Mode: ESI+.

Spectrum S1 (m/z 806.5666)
Strong (over 40%): 184.0741 [C5H15NO4P+]
Medium (10 to 40%): 146.9814, 623.5006
Weak (up to 10%): 86.0972, 125.0016, 164.9913, 185.0762, 602.5171, 621.4729, 624.5058, 747.4896, 748.5042, 806.5684 [C46H81NO8P+ (precursor)]
Annotation: C46H81NO8P+; most likely C46H80NO8P as [M+H]+. No structure assigned. Likely class: Glycerophospholipids. RT 6.0 min.

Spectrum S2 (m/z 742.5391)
Strong (over 40%): 184.0747 [C12H10NO+]
Medium (10 to 40%): 146.9845 [C4H4O4P+], 537.4829, 559.4692 [C36H63O4+], 603.5353 [C39H71O4+], 604.5356, 683.4557
Weak (up to 10%): 86.0934, 95.0847 [C7H11+], 97.0968, 104.1044, 109.0993, 111.1189, 121.1119, 124.9931, 126.0528, 133.0867, 147.9862, 149.1330 [C11H17+], 155.0160, 164.0111 [C4H7NO4P+], 185.0819 [C9H13O4+], 308.2841, 310.3136, 599.4985, 605.5200, 666.5018, 667.4893
Annotation: C41H77NO8P+; most likely C41H76NO8P as [M+H]+. No structure assigned. Likely class: Glycerophospholipids. RT 6.0 min.

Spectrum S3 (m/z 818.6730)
Strong (over 40%): 184.0741 [C5H15NO4P+]
Medium (10 to 40%): 282.2809, 638.6068 [C40H80NO4+], 639.6153
Weak (up to 10%): 86.0990, 124.9981, 146.9831, 155.0751, 165.0891, 184.0303, 185.0752, 186.0801, 264.2687 [C18H34N+], 283.2848, 300.2923, 301.2911, 337.2684, 398.3813, 462.0770, 490.4168, 617.5430, 620.6051, 621.6373, 656.6125, 754.5303, 756.4766, 780.5579, 815.5636
Annotation: Ion formula probably C45H93N3O7P+. RT 6.0 min.

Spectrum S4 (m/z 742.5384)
Strong (over 40%): 184.0737
Medium (10 to 40%): 146.9811 [C2H5NaO4P+], 603.5312 [C37H72NaO4+], 742.5392 [C39H78NNaO8P+ (precursor)]
Weak (up to 10%): 54.0719, 95.0900, 125.0003, 135.1186, 149.1319, 164.0094, 179.1815, 198.0883, 263.2427, 264.2744, 265.2507 [C16H34NaO+], 282.2835, 537.4920, 538.4922, 559.4666, 560.4653 [C33H63NNaO4+], 577.5304, 601.4901, 604.5366, 670.0289, 683.4020, 683.4638 [C36H69NaO8P+ loss of C3H9N], 684.4474, 684.4903
Annotation: Ion formula probably C39H78NNaO8P+. This scan alone may not settle the call. RT 6.1 min.

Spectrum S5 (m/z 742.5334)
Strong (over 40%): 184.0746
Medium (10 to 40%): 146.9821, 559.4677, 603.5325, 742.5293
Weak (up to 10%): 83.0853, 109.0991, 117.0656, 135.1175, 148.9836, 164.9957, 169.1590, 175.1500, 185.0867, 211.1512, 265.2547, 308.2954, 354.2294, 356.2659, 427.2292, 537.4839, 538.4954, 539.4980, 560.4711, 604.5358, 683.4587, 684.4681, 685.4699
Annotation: Ion formula probably C41H77NO8P+. RT 6.2 min.

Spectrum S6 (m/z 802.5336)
Strong (over 40%): 184.0733 [C5H15NO4P+]
Medium (10 to 40%): 146.9822, 619.4739 [C41H63O4+], 623.5027, 747.4898
Weak (up to 10%): 57.9644, 91.0576, 104.1105, 164.8921, 164.9883, 171.0915, 185.0778, 264.2678, 313.2762, 462.2582, 487.2153, 490.2460, 597.4849, 598.4957, 599.5070, 600.5126, 601.5231, 618.1472, 620.4736, 621.4882, 743.4637 [C43H68O8P+ loss of C3H9N], 744.4606 [C42H67NO8P+ loss of C4H10], 745.4720
Annotation: C46H77NO8P+; most likely C46H76NO8P as [M+H]+. No structure assigned. RT 6.2 min.

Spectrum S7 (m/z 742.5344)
Strong (over 40%): 184.0737
Medium (10 to 40%): 146.9809 [C2H5NaO4P+], 537.4838 [C32H66NaO4+], 559.4717, 603.5309 [C37H72NaO4+], 604.5339, 683.4609 [C36H69NaO8P+ loss of C3H9N], 742.5328 [C39H78NNaO8P+ (precursor)]
Weak (up to 10%): 83.0898, 86.0951, 95.0884, 97.0956, 109.1005 [C8H13+], 113.1326 [C8H17+], 119.0867, 121.0987, 161.1318 [C12H17+], 164.9964, 167.1474, 185.0777, 264.2662 [C16H35NNa+], 314.2865, 341.3067 [C21H41O3+], 351.2337 [C24H31O2+], 356.2642, 559.5306 [C34H71O5+], 603.4481, 605.5257 [C35H74O5P+]
Annotation: Ion formula probably C39H78NNaO8P+. Likely class: Glycerophospholipids. RT 6.2 min.

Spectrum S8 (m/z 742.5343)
Strong (over 40%): 184.0737 [C5H15NO4P+]
Medium (10 to 40%): 146.9813, 603.5328 [C39H71O4+]
Weak (up to 10%): 86.0969 [C5H12N+], 95.0859, 98.9872, 109.0690, 109.1018, 119.0779, 123.1195, 144.1332, 155.1345, 164.0075, 174.0842, 185.0756, 309.2603, 313.2620, 537.4446, 537.4927, 559.3954, 559.4730 [C36H63O4+], 561.4680 [C39H61O2+], 604.4678, 604.5348, 605.5197, 683.4668 [C38H68O8P+ loss of C3H9N], 684.4637, 742.5323 [C41H77NO8P+ (precursor)]
Annotation: Ion formula probably C41H77NO8P+. RT 6.2 min.

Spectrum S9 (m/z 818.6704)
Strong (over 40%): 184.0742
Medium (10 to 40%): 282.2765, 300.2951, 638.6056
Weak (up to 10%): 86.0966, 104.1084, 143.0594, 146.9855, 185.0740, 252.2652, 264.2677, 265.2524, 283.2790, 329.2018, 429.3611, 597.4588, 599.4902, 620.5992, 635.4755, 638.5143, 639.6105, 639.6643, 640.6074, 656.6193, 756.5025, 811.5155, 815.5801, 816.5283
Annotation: Neutral losses: C6H12O6 to 638.6056. By mass alone: 86.0966 C5H12N+. No formula scored well. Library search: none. RT 6.3 min.

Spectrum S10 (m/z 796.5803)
Strong (over 40%): 184.0741 [C5H15NO4P+]
Medium (10 to 40%): 146.9820, 185.0762
Weak (up to 10%): 54.8906, 58.0888, 86.0971 [C5H12N+], 107.0847, 124.0198, 147.1011, 159.0808, 162.9581, 186.0769, 191.1821, 245.2302, 264.2583, 265.2692, 280.2917, 342.3132, 497.3693, 597.4863, 613.5085, 624.5005, 721.4889, 736.5531, 748.5081, 780.5610, 781.5438, 796.5844 [C45H83NO8P+ (precursor)]
Annotation: C45H83NO8P+; most likely C45H82NO8P as [M+H]+. No structure assigned. Likely class: Glycerophospholipids. This scan alone may not settle the call. RT 6.4 min.

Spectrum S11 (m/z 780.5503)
Strong (over 40%): 146.9825 [C2H5NaO4P+], 184.0739
Medium (10 to 40%): 575.5025, 597.4846, 721.4760 [C39H71NaO8P+ loss of C3H9N], 780.5491 [C42H80NNaO8P+ (precursor)]
Weak (up to 10%): 125.0010, 164.9933, 185.0778, 465.2358, 576.5086, 598.4894, 599.4942, 722.4750 [C38H70NNaO8P+ loss of C4H10], 723.4861
Annotation: Ion formula probably C42H80NNaO8P+. Likely class: Glycerophospholipids. RT 6.4 min.

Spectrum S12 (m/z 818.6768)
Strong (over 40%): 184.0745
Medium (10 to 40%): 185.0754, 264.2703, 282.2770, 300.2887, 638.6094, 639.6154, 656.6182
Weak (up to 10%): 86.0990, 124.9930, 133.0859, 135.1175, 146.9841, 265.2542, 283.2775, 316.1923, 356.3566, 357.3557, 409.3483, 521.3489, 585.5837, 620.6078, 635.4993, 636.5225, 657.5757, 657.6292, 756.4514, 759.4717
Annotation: Ion formula probably C45H93N3O7P+. This scan alone may not settle the call. RT 6.4 min.

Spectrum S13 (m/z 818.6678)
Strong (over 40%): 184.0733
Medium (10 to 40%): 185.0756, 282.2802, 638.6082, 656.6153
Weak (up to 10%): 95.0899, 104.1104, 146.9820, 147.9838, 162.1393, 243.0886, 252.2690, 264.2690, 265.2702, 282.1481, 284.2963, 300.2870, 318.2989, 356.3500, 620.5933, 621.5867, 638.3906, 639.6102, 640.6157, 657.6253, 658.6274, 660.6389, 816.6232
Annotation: Neutral losses: C6H10O5 to 656.6153, C6H12O6 to 638.6082. No formula scored well. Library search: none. RT 6.5 min.

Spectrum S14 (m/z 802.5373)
Strong (over 40%): 184.0736 [C5H15NO4P+]
Medium (10 to 40%): 146.9826, 619.4698, 623.5020, 747.4922 [C43H72O8P+ loss of C3H5N]
Weak (up to 10%): 81.0494, 81.0691 [C6H9+], 86.0979, 116.0637, 124.9999 [C2H6O4P+], 131.0851 [C10H11+], 184.0435, 185.0468, 185.0766, 313.2794, 487.2278, 538.3817, 597.4670, 601.5184 [C39H69O4+], 620.4839 [C44H62NO+], 621.4745, 640.6014, 743.4613 [C43H68O8P+ loss of C3H9N], 744.4642 [C42H67NO8P+ loss of C4H10], 745.4756, 800.5535, 800.6177, 802.5321 [C46H77NO8P+ (precursor)]
Annotation: Probably PC 38:8, C46H76NO8P, as [M+H]+. RT 6.6 min.

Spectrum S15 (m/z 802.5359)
Strong (over 40%): 184.0737 [C5H15NO4P+]
Medium (10 to 40%): 146.9821, 619.4634, 623.5010, 747.4976 [C43H72O8P+ loss of C3H5N], 802.5320 [C46H77NO8P+ (precursor)]
Weak (up to 10%): 96.0927, 164.9906, 169.2186, 175.1526, 185.0758, 186.1383, 201.1662, 282.2853, 313.2752 [C19H37O3+], 319.2767, 412.2339, 465.2262, 467.2448, 597.4838 [C32H70O7P+], 601.4631 [C41H61O3+], 620.4158, 620.4840 [C44H62NO+], 621.4674, 743.4608 [C43H68O8P+ loss of C3H9N], 744.4513, 757.5045, 780.5594
Annotation: C46H77NO8P+; most likely C46H76NO8P as [M+H]+. No structure assigned. Likely class: Glycerophospholipids. RT 6.7 min.

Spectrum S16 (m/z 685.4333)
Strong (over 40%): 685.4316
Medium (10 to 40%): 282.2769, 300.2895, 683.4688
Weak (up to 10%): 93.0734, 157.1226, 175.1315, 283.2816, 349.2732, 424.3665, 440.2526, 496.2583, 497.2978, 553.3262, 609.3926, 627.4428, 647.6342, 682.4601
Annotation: Ion formula probably C42H63NaO4P+. This ion alone may not settle the call. RT 6.7 min.

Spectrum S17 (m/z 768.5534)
Strong (over 40%): 146.9833 [C4H4O4P+], 184.0737 [C5H15NO4P+]
Medium (10 to 40%): 585.4823, 768.5511 [C43H79NO8P+ (precursor)]
Weak (up to 10%): 86.0997, 109.1015 [C8H13+], 164.0057, 164.9928, 165.1350, 173.0925, 177.1666, 185.0477, 185.0761, 186.0827, 215.1854, 454.2423, 526.3342, 563.5018 [C36H67O4+], 564.4996 [C35H66NO4+], 575.5056 [C37H67O4+], 586.4930 [C34H69NO4P+], 597.4943, 625.5080, 627.5382 [C41H71O4+], 709.4784 [C40H70O8P+ loss of C3H9N], 721.4622, 722.5338, 723.4931 [C41H72O8P+ loss of C2H7N]
Annotation: Ion formula probably C43H79NO8P+. Likely class: Glycerophospholipids. RT 6.7 min.

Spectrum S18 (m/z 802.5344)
Strong (over 40%): 184.0753 [C12H10NO+]
Medium (10 to 40%): 146.9820, 185.0751, 601.5141, 619.4751, 620.4633 [C33H67NO7P+], 623.5023, 743.4494, 747.4840 [C42H70NO8P+•], 802.5356 [C46H77NO8P+ (precursor)]
Weak (up to 10%): 117.0980, 121.0983, 124.9985, 166.0037, 181.1648, 186.0780, 232.2061 [C16H26N+], 265.2468, 277.1133, 349.2399, 421.2260, 461.1732 [C24H30O7P+], 602.5172 [C38H68NO4+], 619.4181, 621.4883, 747.3573, 758.5578, 800.5897
Annotation: C46H77NO8P+; most likely C46H76NO8P as [M+H]+. No structure assigned. Likely class: Glycerophospholipids. RT 6.8 min.

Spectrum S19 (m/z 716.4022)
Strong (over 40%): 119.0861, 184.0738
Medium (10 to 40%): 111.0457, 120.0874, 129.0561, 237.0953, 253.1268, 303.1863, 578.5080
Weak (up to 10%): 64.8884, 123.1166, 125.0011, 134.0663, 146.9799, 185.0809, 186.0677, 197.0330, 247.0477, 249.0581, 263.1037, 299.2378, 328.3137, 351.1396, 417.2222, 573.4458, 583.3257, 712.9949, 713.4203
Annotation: By mass alone: 123.1166 C9H15+, 119.0861 C9H11+. No formula scored well. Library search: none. RT 6.8 min.

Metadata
Species: Mus musculus
MS platform: impact
Genotype: ApoE knockout
Material: feces
Data set: ApoE-Knockout Mice Hypoxia Antibiotics
